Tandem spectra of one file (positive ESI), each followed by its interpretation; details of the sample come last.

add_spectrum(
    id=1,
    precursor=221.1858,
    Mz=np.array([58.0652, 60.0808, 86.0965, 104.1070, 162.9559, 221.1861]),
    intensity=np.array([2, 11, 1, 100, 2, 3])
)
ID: Candidate ion formulas, none certain: C10H25N2O3+ (score 0.73, explains 91%). If C10H25N2O3+: fragment formulas: 104.1070 C5H14NO+, 60.0808 C3H10N+.

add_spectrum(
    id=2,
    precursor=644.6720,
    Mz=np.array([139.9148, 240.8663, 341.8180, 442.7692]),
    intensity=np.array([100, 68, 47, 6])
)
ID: Reads as inorganic or metal-containing ion.

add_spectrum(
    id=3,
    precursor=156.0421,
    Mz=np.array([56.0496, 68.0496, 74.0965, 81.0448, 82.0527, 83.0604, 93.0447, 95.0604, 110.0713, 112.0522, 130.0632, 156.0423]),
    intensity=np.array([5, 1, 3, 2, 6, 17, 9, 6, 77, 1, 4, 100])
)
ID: Small ions: 93.0447 C5H5N2+, 56.0496 C3H6N+.

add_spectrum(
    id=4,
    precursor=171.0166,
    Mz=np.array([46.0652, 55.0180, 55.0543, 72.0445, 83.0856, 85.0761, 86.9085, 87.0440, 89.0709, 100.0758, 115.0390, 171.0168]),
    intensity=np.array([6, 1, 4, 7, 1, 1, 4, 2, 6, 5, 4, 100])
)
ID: Small ions: 55.0180 C3H3O+.

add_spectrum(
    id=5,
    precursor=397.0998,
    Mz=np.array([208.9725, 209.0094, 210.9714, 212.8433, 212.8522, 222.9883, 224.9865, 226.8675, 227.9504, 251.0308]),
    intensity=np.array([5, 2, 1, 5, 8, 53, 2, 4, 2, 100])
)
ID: Candidate ion formulas, none certain: C16H21N4O4S2+ (score 0.35, explains 69%).

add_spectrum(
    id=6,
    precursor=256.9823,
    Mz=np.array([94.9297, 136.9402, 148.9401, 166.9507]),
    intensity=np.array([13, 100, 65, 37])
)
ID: Reads as inorganic or metal-containing ion.

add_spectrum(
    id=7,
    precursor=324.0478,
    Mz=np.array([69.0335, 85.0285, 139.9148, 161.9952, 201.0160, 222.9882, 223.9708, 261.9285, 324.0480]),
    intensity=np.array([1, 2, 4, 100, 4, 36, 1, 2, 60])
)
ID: Precursor loses C6H10O5 to 161.9952. Candidate ion formulas, none certain: C10H15NO9P+ (score 0.46, explains 82%); C15H11NNaO6+ (score 0.32, explains 82%); C12H15KNO7+ (score 0.15, explains 82%).

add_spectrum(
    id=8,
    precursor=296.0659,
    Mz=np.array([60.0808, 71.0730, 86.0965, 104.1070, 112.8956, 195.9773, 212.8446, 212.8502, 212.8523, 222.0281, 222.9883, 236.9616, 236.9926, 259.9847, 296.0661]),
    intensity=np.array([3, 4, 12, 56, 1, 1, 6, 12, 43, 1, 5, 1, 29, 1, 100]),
    annotation=["C3H10N+ protonated trimethylamine", "", "C5H12N+", "C5H14NO+ choline", "", "", "", "", "", "", "", "", "C5H11KO6P+ (C3H9N lost)", "", "precursor"]
)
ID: [M+K]+ of C8H20NO6P, probably Glycero-3-phosphocholine, C[N+](C)(C)CCOP(=O)([O-])OCC(O)CO. Class: Glycerophospholipids.
Structure candidates for C8H20NO6P [M+K]+, most likely first: 0.71 Glycero-3-phosphocholine, C[N+](C)(C)CCOP(=O)([O-])OCC(O)CO; 0.29 none of these

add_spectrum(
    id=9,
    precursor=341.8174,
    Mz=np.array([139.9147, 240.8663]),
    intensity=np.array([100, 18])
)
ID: Reads as inorganic or metal-containing ion.

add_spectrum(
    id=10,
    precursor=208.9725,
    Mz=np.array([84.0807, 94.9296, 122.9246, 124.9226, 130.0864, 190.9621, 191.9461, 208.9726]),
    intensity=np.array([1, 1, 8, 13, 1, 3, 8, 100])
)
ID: Reads as inorganic or metal-containing ion.

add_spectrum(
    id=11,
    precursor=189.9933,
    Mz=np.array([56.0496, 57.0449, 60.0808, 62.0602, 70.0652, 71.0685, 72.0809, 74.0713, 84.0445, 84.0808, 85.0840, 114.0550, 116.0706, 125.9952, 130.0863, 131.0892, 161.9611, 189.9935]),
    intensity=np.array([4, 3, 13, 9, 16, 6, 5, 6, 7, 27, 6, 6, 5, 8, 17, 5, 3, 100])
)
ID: Precursor loses C2H4 to 161.9611.

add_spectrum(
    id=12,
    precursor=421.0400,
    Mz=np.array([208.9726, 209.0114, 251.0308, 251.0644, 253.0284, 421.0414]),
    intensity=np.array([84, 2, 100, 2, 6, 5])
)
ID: Candidate ion formulas, none certain: C16H13ClF3N2O6+ (score 0.08, explains 100%).

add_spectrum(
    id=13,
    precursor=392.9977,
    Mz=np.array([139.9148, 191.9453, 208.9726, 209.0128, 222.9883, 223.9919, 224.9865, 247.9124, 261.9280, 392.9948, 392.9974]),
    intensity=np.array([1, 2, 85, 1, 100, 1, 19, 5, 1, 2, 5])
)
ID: Reads as inorganic or metal-containing ion.

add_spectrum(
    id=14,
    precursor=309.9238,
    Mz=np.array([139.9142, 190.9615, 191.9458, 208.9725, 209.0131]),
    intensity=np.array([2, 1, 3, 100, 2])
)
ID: Reads as inorganic or metal-containing ion.

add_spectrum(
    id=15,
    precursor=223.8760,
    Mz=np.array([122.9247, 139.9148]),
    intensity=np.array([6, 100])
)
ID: Reads as inorganic or metal-containing ion.

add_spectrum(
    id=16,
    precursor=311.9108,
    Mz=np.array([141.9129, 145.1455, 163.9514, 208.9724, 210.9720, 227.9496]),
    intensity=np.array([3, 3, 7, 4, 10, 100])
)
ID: Reads as inorganic or metal-containing ion.

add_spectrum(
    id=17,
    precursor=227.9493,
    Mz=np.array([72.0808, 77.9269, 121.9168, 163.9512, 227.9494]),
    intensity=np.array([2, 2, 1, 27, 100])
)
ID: Reads as inorganic or metal-containing ion.

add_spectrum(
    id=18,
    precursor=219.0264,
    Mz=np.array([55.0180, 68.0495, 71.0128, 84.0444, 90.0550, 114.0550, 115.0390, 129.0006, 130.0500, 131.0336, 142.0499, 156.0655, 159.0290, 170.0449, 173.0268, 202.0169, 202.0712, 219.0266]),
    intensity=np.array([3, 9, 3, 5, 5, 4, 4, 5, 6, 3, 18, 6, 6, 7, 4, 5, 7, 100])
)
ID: Small ions: 142.0499 C6H8NO3+, 131.0336 C5H7O4+, 130.0500 C5H8NO3+, 115.0390 C5H7O3+, 114.0550 C5H8NO2+, 90.0550 C3H8NO2+, 84.0444 C4H6NO+, 71.0128 C3H3O2+, 68.0495 C4H6N+, 55.0180 C3H3O+.

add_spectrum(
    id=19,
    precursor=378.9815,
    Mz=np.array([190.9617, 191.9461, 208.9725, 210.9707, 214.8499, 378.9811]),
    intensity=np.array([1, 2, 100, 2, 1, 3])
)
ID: Reads as inorganic or metal-containing ion.

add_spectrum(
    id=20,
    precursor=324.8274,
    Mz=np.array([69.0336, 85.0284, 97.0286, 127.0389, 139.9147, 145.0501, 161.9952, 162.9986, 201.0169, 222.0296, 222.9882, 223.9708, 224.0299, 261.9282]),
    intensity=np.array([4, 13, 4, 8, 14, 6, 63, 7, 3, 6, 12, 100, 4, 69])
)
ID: Small ions: 85.0284 C4H5O2+.

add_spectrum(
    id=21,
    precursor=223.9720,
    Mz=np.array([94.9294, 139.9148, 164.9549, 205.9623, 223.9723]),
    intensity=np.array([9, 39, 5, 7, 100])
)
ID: Reads as inorganic or metal-containing ion.

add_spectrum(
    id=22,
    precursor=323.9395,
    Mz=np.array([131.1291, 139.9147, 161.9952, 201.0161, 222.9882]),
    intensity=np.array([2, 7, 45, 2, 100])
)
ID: Candidate ion formulas, none certain: C9H7ClNO6S2+ (score 0.11, explains 76%).

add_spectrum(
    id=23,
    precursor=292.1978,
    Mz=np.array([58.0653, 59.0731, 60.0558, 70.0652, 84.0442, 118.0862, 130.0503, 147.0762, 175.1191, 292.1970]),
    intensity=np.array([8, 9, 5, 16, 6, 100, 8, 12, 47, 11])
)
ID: Candidate ion formulas, none certain: C11H26N5O4+ (score 0.68, explains 100%). If right, neutral C11H25N5O4, [M+H]+. If C11H26N5O4+: peaks explained: 175.1191 C6H15N4O2+, 147.0762 C5H11N2O3+, 130.0503 C5H8NO3+, 118.0862 C5H12NO2+, 84.0442 C4H6NO+, 70.0652 C4H8N+, 58.0653 C3H8N+.

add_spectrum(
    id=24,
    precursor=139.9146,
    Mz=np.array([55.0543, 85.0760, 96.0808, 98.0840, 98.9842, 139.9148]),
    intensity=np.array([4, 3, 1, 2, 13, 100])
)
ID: No annotation.

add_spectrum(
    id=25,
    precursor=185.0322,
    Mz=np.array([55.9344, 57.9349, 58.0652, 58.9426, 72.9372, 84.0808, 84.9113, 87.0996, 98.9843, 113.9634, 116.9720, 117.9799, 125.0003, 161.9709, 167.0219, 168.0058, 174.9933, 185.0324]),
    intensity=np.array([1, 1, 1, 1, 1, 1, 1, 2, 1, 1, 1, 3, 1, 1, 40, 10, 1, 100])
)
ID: Precursor loses NH3 to 168.0058, H2O to 167.0219. Candidate ion formulas, none certain: C5H10KN2O3+ (score 0.23, explains 54%).
